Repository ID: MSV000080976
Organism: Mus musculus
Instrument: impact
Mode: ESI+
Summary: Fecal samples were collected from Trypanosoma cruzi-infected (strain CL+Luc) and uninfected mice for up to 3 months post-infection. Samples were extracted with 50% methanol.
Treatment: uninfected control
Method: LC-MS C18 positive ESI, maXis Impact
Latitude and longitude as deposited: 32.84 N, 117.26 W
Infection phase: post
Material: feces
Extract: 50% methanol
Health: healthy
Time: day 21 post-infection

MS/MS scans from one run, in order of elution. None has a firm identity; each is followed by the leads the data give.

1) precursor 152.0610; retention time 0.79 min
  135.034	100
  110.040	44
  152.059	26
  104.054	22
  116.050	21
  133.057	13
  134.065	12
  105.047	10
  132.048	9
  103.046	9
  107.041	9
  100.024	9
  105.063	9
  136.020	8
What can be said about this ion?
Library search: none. No formula scored well. Precursor loses NH3 to 135.034.

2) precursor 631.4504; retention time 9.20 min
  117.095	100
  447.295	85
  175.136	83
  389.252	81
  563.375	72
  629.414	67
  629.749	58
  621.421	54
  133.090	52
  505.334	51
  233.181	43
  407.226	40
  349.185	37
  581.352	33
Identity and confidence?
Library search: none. No formula scored well.

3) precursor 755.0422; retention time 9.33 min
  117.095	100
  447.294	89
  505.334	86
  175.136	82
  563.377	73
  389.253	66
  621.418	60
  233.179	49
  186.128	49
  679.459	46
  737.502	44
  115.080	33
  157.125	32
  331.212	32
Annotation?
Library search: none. No formula scored well.

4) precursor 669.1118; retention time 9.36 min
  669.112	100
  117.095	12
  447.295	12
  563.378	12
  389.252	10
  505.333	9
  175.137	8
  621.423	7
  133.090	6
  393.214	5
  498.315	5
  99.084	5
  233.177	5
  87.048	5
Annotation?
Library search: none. No formula scored well.
